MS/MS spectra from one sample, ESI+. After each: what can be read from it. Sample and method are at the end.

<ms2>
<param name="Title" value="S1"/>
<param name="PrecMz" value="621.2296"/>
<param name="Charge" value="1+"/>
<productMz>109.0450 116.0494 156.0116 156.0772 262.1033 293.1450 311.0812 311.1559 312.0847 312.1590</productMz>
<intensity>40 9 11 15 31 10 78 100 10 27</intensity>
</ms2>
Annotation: Fragments with one fitting formula: 156.0772 C6H10N3O2+, 116.0494 C8H6N+. Eluted at 3.2 min.

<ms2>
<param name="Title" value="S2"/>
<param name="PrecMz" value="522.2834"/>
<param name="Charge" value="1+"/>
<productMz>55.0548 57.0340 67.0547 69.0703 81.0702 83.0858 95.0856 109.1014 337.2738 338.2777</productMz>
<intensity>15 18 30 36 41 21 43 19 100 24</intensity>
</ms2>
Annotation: Probably LPS 18:2, C24H44NO9P, as [M+H]+. Estimated probability 0.84. Eluted at 4.7 min.
Peak formulas, by exact mass: 337.2738: C21H37O3+ (loss of C3H8NO6P); 109.1014: C8H13+; 95.0856: C7H11+; 83.0858: C6H11+; 81.0702: C6H9+; 69.0703: C5H9+; 67.0547: C5H7+; 57.0340: C3H5O+; 55.0548: C4H7+

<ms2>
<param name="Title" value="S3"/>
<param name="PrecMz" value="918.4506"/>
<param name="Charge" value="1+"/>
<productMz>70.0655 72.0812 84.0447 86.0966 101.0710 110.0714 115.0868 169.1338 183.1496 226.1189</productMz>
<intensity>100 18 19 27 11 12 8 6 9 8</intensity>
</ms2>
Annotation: Fragments with one fitting formula: 169.1338 C9H17N2O+, 115.0868 C5H11N2O+, 110.0714 C5H8N3+, 101.0710 C4H9N2O+, 86.0966 C5H12N+, 84.0447 C4H6NO+, 72.0812 C4H10N+, 70.0655 C4H8N+. Eluted at 4.7 min.

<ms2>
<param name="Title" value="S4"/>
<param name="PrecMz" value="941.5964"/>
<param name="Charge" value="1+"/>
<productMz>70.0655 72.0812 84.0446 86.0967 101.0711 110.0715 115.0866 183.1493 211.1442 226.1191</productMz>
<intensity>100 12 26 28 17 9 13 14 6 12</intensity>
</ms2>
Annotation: Fragments with one fitting formula: 115.0866 C5H11N2O+, 110.0715 C5H8N3+, 101.0711 C4H9N2O+, 86.0967 C5H12N+, 84.0446 C4H6NO+, 72.0812 C4H10N+, 70.0655 C4H8N+. Eluted at 4.1 min.

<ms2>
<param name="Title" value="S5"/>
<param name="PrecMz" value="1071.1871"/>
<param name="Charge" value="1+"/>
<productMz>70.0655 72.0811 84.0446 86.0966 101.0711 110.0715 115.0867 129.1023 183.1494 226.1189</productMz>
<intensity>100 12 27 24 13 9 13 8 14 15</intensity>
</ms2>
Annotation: Fragments with one fitting formula: 129.1023 C6H13N2O+, 115.0867 C5H11N2O+, 110.0715 C5H8N3+, 101.0711 C4H9N2O+, 86.0966 C5H12N+, 84.0446 C4H6NO+, 72.0811 C4H10N+, 70.0655 C4H8N+. Eluted at 4.2 min.

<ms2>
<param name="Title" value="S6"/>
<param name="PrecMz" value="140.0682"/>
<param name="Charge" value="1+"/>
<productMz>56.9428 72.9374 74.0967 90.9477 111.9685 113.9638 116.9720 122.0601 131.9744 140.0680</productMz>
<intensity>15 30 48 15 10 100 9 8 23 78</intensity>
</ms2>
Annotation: Unknown. Eluted at 4.2 min.

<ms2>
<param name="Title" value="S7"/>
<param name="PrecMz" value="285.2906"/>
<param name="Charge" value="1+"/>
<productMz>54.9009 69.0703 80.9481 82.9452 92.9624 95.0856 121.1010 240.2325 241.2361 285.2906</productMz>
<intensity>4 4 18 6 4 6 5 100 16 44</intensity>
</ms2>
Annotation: Likely N-[3-(Dimethylamino)propyl]dodecanamide, CCCCCCCCCCCC(=O)NCCCN(C)C or a close isomer (C17H36N2O, [M+H]+). A better scan would help confirm this. Estimated probability 0.84. Eluted at 4.1 min.
Possible structures for C17H36N2O [M+H]+ (probability): N-[3-(Dimethylamino)propyl]dodecanamide, CCCCCCCCCCCC(=O)NCCCN(C)C, p=0.84; not listed, p=0.16
Peak formulas, by exact mass: 285.2906: C17H37N2O+ precursor; 240.2325: C15H30NO+ (loss of C2H7N); 121.1010: C9H13+ (loss of C8H24N2O); 95.0856: C7H11+ (loss of C10H26N2O)

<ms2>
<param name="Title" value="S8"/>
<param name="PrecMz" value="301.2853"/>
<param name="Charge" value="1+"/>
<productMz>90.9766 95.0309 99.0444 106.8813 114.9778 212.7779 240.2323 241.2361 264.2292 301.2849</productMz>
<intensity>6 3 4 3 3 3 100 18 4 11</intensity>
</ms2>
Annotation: The ion is C17H37N2O2+. A better scan would help confirm this. Estimated probability 0.98. Eluted at 4.1 min.
Possible structures for C17H36N2O2 [M+H]+ (probability): lauramidopropyl dimethylamine oxide, CCCCCCCCCCCC(=O)NCCC[N+](C)(C)[O-], p=0.22; not listed, p=0.78
Peak formulas, by exact mass: 301.2849: C17H37N2O2+ precursor; 240.2323: C15H30NO+ (loss of C2H7NO); 99.0444: C5H7O2+

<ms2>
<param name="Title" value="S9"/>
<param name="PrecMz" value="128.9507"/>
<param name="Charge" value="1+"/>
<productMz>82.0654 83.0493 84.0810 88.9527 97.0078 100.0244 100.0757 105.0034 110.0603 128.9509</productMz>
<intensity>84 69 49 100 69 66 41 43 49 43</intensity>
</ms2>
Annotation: Unassigned. Eluted at 9.2 min.

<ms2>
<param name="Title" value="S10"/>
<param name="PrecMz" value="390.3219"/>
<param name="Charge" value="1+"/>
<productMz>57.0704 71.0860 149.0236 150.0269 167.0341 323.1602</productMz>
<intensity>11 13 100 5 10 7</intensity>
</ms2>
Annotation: Ion C21H44NO5+, likely [M+NH4]+ of C21H40O5; structure open. Eluted at 4.9 min.

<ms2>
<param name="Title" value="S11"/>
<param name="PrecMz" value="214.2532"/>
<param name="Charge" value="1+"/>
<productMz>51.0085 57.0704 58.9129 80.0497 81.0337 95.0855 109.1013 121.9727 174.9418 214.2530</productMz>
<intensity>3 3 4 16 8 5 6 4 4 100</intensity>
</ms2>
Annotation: The ion is C14H32N+. Eluted at 4.3 min.

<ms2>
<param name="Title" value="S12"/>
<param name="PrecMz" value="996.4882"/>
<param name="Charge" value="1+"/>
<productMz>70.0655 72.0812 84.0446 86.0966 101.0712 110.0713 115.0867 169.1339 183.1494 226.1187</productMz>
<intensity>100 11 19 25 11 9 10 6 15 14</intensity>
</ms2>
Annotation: Fragments with one fitting formula: 169.1339 C9H17N2O+, 115.0867 C5H11N2O+, 110.0713 C5H8N3+, 101.0712 C4H9N2O+, 86.0966 C5H12N+, 84.0446 C4H6NO+, 72.0812 C4H10N+, 70.0655 C4H8N+. Eluted at 4.3 min.

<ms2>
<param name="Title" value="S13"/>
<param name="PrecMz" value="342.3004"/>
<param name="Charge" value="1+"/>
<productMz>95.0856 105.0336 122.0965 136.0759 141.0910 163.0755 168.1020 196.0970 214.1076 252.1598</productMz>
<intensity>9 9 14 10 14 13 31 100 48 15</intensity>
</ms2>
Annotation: The ion is C20H40NO3+. A better scan would help confirm this. Much of the strong signal is not assigned to this ion. Eluted at 5.5 min.

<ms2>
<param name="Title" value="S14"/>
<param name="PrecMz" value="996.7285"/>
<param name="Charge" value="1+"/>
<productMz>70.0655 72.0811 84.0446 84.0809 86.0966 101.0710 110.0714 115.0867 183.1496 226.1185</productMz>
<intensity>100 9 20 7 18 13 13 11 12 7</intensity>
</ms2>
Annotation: Fragments with one fitting formula: 115.0867 C5H11N2O+, 110.0714 C5H8N3+, 101.0710 C4H9N2O+, 86.0966 C5H12N+, 84.0809 C5H10N+, 84.0446 C4H6NO+, 72.0811 C4H10N+, 70.0655 C4H8N+. Eluted at 4.4 min.

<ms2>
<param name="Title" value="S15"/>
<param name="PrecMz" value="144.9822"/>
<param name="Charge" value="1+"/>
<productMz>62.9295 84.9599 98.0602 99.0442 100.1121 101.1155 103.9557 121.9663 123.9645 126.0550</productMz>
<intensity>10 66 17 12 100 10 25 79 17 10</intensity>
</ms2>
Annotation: Reads as inorganic or metal-containing ion. A better scan would help confirm this. Estimated probability 0.78. Eluted at 4.6 min.

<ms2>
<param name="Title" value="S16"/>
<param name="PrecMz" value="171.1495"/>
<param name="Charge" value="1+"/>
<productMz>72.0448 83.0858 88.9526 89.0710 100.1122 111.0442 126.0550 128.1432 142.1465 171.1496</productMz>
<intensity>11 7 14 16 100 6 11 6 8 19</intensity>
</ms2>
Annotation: Ion C9H19N2O+, likely [M+H]+ of C9H18N2O; structure open. Estimated probability 0.89. Eluted at 4.7 min.
Peak formulas, by exact mass: 171.1496: C9H19N2O+ precursor; 128.1432: C8H18N+ (loss of HNCO); 100.1122: C6H14N+ (loss of C3H5NO); 89.0710: C3H9N2O+ (loss of C6H10); 83.0858: C6H11+ (loss of C3H8N2O); 72.0448: C3H6NO+ (loss of C6H13N)

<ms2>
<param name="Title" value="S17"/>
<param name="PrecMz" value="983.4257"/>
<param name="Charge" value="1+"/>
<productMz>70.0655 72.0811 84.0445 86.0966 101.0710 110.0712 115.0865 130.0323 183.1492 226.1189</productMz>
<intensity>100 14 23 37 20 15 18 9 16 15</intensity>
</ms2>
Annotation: Fragments with one fitting formula: 115.0865 C5H11N2O+, 110.0712 C5H8N3+, 101.0710 C4H9N2O+, 86.0966 C5H12N+, 84.0445 C4H6NO+, 72.0811 C4H10N+, 70.0655 C4H8N+. Eluted at 4.1 min.

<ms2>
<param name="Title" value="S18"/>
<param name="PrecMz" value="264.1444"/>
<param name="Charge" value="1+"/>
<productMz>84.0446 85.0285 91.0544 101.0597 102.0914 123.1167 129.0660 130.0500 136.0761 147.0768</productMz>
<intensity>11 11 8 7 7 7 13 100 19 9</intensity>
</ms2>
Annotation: Ion C11H22NO6+, likely [M+H]+ of C11H21NO6; structure open. Estimated probability 0.73. Eluted at 1.2 min.
Peak formulas, by exact mass: 136.0761: C8H10NO+ (loss of C3H12O5); 130.0500: C5H8NO3+ (loss of C6H14O3); 123.1167: C9H15+ (loss of C2H7NO6); 102.0914: C5H12NO+ (loss of C6H10O5); 101.0597: C5H9O2+ (loss of C6H13NO4); 91.0544: C7H7+ (loss of C4H15NO6); 85.0285: C4H5O2+ (loss of C7H17NO4); 84.0446: C4H6NO+ (loss of C7H16O5)

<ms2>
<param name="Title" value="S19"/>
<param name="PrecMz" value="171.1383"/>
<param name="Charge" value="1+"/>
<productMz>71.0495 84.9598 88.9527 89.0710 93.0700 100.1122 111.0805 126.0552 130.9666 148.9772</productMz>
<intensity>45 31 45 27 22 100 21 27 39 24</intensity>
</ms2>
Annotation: Ion C10H19O2+, likely [M+H]+ of C10H18O2; structure open. Much of the strong signal is not assigned to this ion. Eluted at 2.3 min.

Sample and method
Organism: Homo sapiens
Instrument: Q Exactive
Material: human milk
